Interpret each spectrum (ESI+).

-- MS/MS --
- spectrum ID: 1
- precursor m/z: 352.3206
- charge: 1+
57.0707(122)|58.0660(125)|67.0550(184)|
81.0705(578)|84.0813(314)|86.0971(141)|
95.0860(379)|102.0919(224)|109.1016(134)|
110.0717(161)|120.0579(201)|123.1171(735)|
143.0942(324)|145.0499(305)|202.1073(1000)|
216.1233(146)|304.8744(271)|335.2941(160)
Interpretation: Losses from the precursor: NH3 to 335.2941. Fragments with one fitting formula: 145.0499 C6H9O4+, 123.1171 C9H15+, 110.0717 C5H8N3+, 109.1016 C8H13+, 102.0919 C5H12NO+, 95.0860 C7H11+, 86.0971 C5H12N+, 84.0813 C5H10N+, 81.0705 C6H9+. Commonly read as 110.0717 (histidine immonium), 84.0813 (lysine or pipecolate immonium), though other structures fit. Observed at 2.7 min. CE 35.

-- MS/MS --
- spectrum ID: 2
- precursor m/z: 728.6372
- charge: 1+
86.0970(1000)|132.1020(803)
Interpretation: Fragments with one fitting formula: 132.1020 C6H14NO2+, 86.0970 C5H12N+. Commonly read as 86.0970 (leucine or isoleucine immonium), though other structures fit. Formula candidates: C43H86NO7+ (78% of fragment height); C47H86NO2S+ (83% of fragment height). Observed at 2.7 min. CE 35.

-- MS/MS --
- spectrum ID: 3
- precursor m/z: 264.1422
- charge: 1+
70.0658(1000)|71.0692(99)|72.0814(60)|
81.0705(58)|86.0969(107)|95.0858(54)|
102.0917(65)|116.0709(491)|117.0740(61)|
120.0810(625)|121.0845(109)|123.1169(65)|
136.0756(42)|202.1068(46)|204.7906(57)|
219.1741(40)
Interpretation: Fragments with one fitting formula: 123.1169 C9H15+, 120.0810 C8H10N+, 102.0917 C5H12NO+, 95.0858 C7H11+, 86.0969 C5H12N+, 81.0705 C6H9+, 72.0814 C4H10N+, 70.0658 C4H8N+. Commonly read as 120.0810 (phenylalanine immonium), 70.0658 (proline immonium), though other structures fit. Observed at 2.9 min. CE 35.

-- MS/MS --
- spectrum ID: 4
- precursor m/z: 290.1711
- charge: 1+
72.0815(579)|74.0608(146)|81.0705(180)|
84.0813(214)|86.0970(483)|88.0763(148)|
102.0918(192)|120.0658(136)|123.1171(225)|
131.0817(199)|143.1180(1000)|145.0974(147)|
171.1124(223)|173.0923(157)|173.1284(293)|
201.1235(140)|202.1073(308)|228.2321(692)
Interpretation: Ion formula probably C12H24N3O5+. The call may need more than this one scan. Confidence 0.78. Observed at 2.9 min. CE 35.
Annotated peaks: 72.0815 C4H10N+ | 74.0608 C3H8NO+ | 81.0705 C6H9+ | 84.0813 C5H10N+ | 86.0970 C5H12N+ | 88.0763 C4H10NO+ | 102.0918 C5H12NO+ | 120.0658 C4H10NO3+ | 123.1171 C9H15+ | 131.0817 C5H11N2O2+ | 143.1180 C7H15N2O+ | 145.0974 C6H13N2O2+ | 171.1124 C8H15N2O2+ | 173.0923 C7H13N2O3+ | 173.1284 C8H17N2O2+ | 201.1235 C9H17N2O3+ (loss of C3H7NO2) | 202.1073 C9H16NO4+ (loss of C3H8N2O)
Chance of each structure for C12H23N3O5 [M+H]+: Leu-Ala-Ser, CC(C)CC(N)C(=O)NC(C)C(=O)NC(CO)C(=O)O, p=0.11 | other, p=0.89

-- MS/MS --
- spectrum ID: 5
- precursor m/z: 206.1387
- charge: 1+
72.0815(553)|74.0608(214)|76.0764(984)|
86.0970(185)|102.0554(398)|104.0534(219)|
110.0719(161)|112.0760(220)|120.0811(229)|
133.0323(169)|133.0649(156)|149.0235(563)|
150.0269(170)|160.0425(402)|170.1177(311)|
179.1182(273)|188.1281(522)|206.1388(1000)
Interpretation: Losses from the precursor: H2O to 188.1281, 2 H2O to 170.1177. Fragments with one fitting formula: 110.0719 C5H8N3+, 102.0554 C4H8NO2+, 86.0970 C5H12N+, 76.0764 C3H10NO+, 72.0815 C4H10N+. Commonly read as 110.0719 (histidine immonium), 86.0970 (leucine or isoleucine immonium), though other structures fit. Observed at 2.9 min. CE 35.

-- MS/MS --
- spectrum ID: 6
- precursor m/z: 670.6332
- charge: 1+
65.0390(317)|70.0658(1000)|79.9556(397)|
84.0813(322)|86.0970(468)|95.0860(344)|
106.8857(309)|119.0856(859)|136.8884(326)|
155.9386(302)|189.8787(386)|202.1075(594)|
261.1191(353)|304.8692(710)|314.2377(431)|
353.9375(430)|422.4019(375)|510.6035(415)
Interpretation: Ion formula probably C41H84NO5+. Observed at 3.1 min. CE 35.

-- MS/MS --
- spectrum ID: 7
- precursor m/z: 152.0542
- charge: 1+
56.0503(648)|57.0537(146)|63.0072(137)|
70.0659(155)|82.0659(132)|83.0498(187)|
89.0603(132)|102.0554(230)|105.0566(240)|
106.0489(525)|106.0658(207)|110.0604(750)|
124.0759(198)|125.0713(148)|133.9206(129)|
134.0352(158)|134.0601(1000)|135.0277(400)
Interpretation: Losses from the precursor: NH3 to 135.0277, CH2O2 to 106.0489. Fragments with one fitting formula: 106.0658 C7H8N+, 102.0554 C4H8NO2+. Observed at 3.1 min. CE 35.

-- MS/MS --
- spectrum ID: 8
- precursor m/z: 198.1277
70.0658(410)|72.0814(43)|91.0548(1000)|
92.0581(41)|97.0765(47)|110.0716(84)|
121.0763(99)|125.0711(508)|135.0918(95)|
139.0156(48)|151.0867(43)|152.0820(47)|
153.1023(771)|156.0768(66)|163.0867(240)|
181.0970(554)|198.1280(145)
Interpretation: Composition C14H16N+; not identified further. Observed at 3.1 min. CE 35.

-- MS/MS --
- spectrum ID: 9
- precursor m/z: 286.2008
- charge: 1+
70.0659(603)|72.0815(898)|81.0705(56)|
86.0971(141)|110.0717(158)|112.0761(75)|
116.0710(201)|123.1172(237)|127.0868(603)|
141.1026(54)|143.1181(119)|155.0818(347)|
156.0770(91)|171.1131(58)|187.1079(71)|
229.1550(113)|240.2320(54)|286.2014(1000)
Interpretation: Ion formula probably C15H28NO4+. Confidence 0.64. The spectrum may be mixed. Observed at 3.1 min. CE 35.
Annotated peaks: 70.0659 C4H8N+ | 72.0815 C4H10N+ | 81.0705 C6H9+ | 86.0971 C5H12N+ | 112.0761 C6H10NO+ | 116.0710 C5H10NO2+ | 123.1172 C9H15+ | 286.2014 C15H28NO4+ precursor

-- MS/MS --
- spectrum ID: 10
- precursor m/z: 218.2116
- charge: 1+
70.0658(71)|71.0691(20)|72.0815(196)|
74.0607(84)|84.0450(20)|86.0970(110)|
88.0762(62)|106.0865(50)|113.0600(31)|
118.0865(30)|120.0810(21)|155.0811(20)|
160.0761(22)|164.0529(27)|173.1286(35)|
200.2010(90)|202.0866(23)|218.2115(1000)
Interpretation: Likely formula C12H27NO2 ([M+H]+, ion C12H28NO2+). Confidence 0.74. Observed at 3.3 min. CE 35.
Annotated peaks: 70.0658 C4H8N+ | 72.0815 C4H10N+ | 74.0607 C3H8NO+ | 86.0970 C5H12N+ | 88.0762 C4H10NO+ | 106.0865 C4H12NO2+ | 118.0865 C5H12NO2+ | 200.2010 C12H26NO+ (loss of H2O) | 218.2115 C12H28NO2+ precursor
Chance of each structure: 2-[2-hydroxyethyl(octyl)amino]ethanol, CCCCCCCCN(CCO)CCO as [M+H]+, p=0.11 | Dodecanoic acid, CCCCCCCCCCCC(=O)O as [M+NH4]+, p=0.05 | other, p=0.84

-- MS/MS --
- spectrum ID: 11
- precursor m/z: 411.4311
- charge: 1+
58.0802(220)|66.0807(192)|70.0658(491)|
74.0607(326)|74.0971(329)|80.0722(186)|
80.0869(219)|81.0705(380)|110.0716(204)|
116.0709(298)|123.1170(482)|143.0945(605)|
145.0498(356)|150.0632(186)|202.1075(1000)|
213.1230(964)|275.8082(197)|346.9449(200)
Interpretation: Fragments with one fitting formula: 145.0498 C6H9O4+, 123.1170 C9H15+, 116.0709 C5H10NO2+, 110.0716 C5H8N3+, 81.0705 C6H9+, 74.0971 C4H12N+, 74.0607 C3H8NO+, 70.0658 C4H8N+. Commonly read as 110.0716 (histidine immonium), 70.0658 (proline immonium), though other structures fit. Observed at 3.4 min. CE 35.

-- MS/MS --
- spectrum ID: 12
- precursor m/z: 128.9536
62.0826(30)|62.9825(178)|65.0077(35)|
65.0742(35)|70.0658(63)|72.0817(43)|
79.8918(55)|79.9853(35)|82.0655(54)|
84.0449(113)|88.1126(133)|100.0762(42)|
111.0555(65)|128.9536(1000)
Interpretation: Unassigned. Observed at 3.5 min. CE 35.

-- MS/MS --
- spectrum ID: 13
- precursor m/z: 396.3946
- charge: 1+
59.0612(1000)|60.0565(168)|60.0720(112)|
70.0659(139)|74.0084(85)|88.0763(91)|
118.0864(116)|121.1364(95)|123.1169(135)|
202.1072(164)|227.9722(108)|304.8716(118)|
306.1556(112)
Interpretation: Ion formula probably C24H50N3O+. Another ion of the same compound would help confirm this. Confidence 0.89. Observed at 3.5 min. CE 35.
Annotated peaks: 59.0612 C2H7N2+ | 70.0659 C4H8N+ | 88.0763 C4H10NO+ | 123.1169 C9H15+

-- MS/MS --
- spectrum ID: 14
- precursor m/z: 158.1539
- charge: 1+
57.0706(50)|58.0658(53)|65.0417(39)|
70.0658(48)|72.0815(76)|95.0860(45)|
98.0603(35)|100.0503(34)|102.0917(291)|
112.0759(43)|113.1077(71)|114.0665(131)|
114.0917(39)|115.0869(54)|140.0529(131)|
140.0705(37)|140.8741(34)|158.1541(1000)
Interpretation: Ion formula probably C9H20NO+. Observed at 3.6 min. CE 35.

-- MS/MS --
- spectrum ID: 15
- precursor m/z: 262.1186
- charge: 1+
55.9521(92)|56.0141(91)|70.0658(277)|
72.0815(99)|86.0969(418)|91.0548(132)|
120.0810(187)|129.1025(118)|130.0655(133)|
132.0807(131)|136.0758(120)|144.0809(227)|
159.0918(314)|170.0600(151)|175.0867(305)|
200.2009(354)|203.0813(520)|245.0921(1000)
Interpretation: Losses from the precursor: NH3 to 245.0921. Fragments with one fitting formula: 159.0918 C10H11N2+, 144.0809 C10H10N+, 136.0758 C8H10NO+, 132.0807 C9H10N+, 130.0655 C9H8N+, 129.1025 C6H13N2O+, 120.0810 C8H10N+, 91.0548 C7H7+, 86.0969 C5H12N+. Commonly read as 159.0918 (tryptophan immonium), 120.0810 (phenylalanine immonium), 86.0969 (leucine or isoleucine immonium), though other structures fit. Observed at 3.6 min. CE 35.

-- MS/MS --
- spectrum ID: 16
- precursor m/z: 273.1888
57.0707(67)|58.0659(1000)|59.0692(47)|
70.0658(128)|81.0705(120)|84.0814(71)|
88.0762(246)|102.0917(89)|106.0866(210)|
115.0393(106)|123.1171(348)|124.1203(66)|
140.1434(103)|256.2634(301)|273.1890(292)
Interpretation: Likely formula C14H25NO4 ([M+H]+, ion C14H26NO4+). What was isolated is the M+1 isotope of that ion. Confidence 0.79. Observed at 3.7 min. CE 35.

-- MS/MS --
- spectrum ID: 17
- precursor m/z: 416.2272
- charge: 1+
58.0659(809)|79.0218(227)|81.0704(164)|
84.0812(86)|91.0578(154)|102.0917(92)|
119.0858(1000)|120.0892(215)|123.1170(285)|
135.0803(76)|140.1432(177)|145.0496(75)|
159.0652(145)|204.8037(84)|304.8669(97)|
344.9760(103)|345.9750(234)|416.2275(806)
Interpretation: Fragments with one fitting formula: 140.1432 C9H18N+, 135.0803 C9H11O+, 123.1170 C9H15+, 119.0858 C9H11+, 102.0917 C5H12NO+, 84.0812 C5H10N+, 81.0704 C6H9+. Observed at 3.7 min. CE 35.

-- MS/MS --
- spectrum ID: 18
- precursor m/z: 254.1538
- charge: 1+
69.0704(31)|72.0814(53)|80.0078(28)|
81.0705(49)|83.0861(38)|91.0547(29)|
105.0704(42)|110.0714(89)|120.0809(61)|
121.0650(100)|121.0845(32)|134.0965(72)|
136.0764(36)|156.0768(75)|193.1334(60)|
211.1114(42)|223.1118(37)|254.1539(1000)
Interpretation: Ion formula probably C17H20NO+. Confidence 0.81. Observed at 3.7 min. CE 35.
Annotated peaks: 69.0704 C5H9+ | 72.0814 C4H10N+ | 81.0705 C6H9+ | 83.0861 C6H11+ | 91.0547 C7H7+ | 105.0704 C8H9+ | 120.0809 C8H10N+ | 121.0650 C8H9O+ | 134.0965 C9H12N+ | 136.0764 C8H10NO+ | 211.1114 C15H15O+ (loss of C2H5N) | 223.1118 C16H15O+ (loss of CH5N) | 254.1539 C17H20NO+ precursor

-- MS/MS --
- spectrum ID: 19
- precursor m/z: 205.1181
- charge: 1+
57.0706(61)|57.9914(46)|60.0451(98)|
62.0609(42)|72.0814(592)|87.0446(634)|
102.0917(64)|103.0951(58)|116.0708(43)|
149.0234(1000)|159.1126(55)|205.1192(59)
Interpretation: Likely formula C8H16N2O4 ([M+H]+, ion C8H17N2O4+). Class: Carboxylic acids and derivatives. Confidence 0.94. The spectrum may be mixed. Observed at 3.8 min. CE 35.
Annotated peaks: 57.0706 C4H9+ | 60.0451 C2H6NO+ | 62.0609 C2H8NO+ | 72.0814 C4H10N+ | 87.0446 C4H7O2+ | 102.0917 C5H12NO+ | 116.0708 C5H10NO2+ (loss of C3H7NO2) | 159.1126 C7H15N2O2+ (loss of CH2O2) | 205.1192 C8H17N2O4+ precursor

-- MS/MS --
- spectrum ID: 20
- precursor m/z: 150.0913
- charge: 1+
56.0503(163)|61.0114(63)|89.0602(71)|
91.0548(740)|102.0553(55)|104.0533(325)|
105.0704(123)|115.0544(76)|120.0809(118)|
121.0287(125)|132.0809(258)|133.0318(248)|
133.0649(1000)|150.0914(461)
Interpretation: Losses from the precursor: NH3 to 133.0649, H2O to 132.0809, CH2O to 120.0809, CH3NO to 105.0704. Fragments with one fitting formula: 132.0809 C9H10N+, 120.0809 C8H10N+, 105.0704 C8H9+, 91.0548 C7H7+. Commonly read as 91.0548 (benzyl or tropylium), though other structures fit. Observed at 4.0 min. CE 35.

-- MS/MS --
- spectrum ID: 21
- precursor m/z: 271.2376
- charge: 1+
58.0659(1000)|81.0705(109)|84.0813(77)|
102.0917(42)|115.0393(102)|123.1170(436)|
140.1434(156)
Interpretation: Likely formula C15H30N2O2 ([M+H]+, ion C15H31N2O2+). Confidence 0.89. The spectrum may be mixed. Observed at 4.1 min. CE 35.
Annotated peaks: 58.0659 C3H8N+ | 81.0705 C6H9+ | 84.0813 C5H10N+ | 102.0917 C5H12NO+ | 123.1170 C9H15+ | 140.1434 C9H18N+

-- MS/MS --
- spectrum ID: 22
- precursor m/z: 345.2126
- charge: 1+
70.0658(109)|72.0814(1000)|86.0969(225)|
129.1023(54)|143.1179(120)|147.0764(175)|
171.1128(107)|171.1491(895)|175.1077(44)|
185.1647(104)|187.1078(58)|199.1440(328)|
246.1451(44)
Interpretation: Likely formula C15H28N4O5 ([M+H]+, ion C15H29N4O5+). Confidence 0.76. Observed at 4.1 min. CE 35.
Annotated peaks: 70.0658 C4H8N+ | 72.0814 C4H10N+ | 86.0969 C5H12N+ | 129.1023 C6H13N2O+ | 143.1179 C7H15N2O+ | 147.0764 C5H11N2O3+ | 171.1128 C8H15N2O2+ | 171.1491 C9H19N2O+ | 175.1077 C7H15N2O3+ | 185.1647 C10H21N2O+ | 187.1078 C8H15N2O3+ | 199.1440 C10H19N2O2+ | 246.1451 C10H20N3O4+ (loss of C5H9NO)

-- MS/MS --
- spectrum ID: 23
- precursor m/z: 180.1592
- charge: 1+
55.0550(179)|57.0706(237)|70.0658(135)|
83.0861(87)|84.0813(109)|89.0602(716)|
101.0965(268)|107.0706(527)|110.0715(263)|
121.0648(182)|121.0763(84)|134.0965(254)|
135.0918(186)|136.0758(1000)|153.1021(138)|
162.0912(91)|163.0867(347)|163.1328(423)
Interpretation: Ion formula probably C8H22NO3+. Confidence 0.87. Observed at 4.1 min. CE 35.
Annotated peaks: 55.0550 C4H7+ | 57.0706 C4H9+ | 70.0658 C4H8N+ | 83.0861 C6H11+ (loss of C2H11NO3) | 84.0813 C5H10N+ (loss of C3H12O3) | 89.0602 C4H9O2+ (loss of C4H13NO) | 101.0965 C6H13O+ (loss of C2H9NO2) | 107.0706 C4H11O3+ (loss of C4H11N) | 163.1328 C8H19O3+ (loss of NH3)

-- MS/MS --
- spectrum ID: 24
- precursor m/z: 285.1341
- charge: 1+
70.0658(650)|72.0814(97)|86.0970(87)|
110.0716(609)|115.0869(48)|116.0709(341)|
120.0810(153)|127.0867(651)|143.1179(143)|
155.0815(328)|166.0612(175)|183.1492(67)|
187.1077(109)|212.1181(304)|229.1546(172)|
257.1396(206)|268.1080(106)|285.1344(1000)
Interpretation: [M+H]+ of C15H16N4O2; a weak lead is CYCLO(-HIS-PHE), O=C1NC(Cc2cnc[nH]2)C(=O)NC1Cc1ccccc1 or something close to it. Class: Carboxylic acids and derivatives. Confidence 0.58. Observed at 4.1 min. CE 35.
Annotated peaks: 70.0658 C4H8N+ | 72.0814 C4H10N+ | 86.0970 C5H12N+ | 110.0716 C5H8N3+ | 115.0869 C5H11N2O+ | 116.0709 C5H10NO2+ | 120.0810 C8H10N+ | 127.0867 C6H11N2O+ | 155.0815 C7H11N2O2+ | 166.0612 C7H8N3O2+ | 212.1181 C13H14N3+ (loss of C2H3NO2) | 257.1396 C14H17N4O+ (loss of CO) | 268.1080 C15H14N3O2+ (loss of NH3) | 285.1344 C15H17N4O2+ precursor
Chance of each structure: CYCLO(-HIS-PHE), O=C1NC(Cc2cnc[nH]2)C(=O)NC1Cc1ccccc1 as [M+H]+, p=0.58 | Phe-his, NC(Cc1ccccc1)C(=O)NC(Cc1cnc[nH]1)C(=O)O as [M+H-H2O]+, p=0.05 | other, p=0.37

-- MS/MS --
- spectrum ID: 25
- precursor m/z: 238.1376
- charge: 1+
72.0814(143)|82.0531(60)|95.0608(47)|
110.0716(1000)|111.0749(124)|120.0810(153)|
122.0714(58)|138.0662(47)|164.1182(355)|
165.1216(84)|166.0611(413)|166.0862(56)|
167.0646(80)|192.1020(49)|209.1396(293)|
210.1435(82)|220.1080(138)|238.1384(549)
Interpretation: Fragments with one fitting formula: 164.1182 C9H14N3+, 122.0714 C6H8N3+, 120.0810 C8H10N+, 110.0716 C5H8N3+, 72.0814 C4H10N+. Commonly read as 120.0810 (phenylalanine immonium), 110.0716 (histidine immonium), though other structures fit. Observed at 4.1 min. CE 35.

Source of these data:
Sample origin: Bacteroides thetaiotaomicron
Instrument: Thermo Q-Exactive HF
Study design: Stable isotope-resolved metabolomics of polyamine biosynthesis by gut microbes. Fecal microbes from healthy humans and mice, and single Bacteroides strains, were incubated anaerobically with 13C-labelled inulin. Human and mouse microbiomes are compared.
Treatment: 13C-labelled inulin tracer
Time: 24 h
Strain: ATCC 29148
Material: microbial cells
Method: HILIC-HRMS
Data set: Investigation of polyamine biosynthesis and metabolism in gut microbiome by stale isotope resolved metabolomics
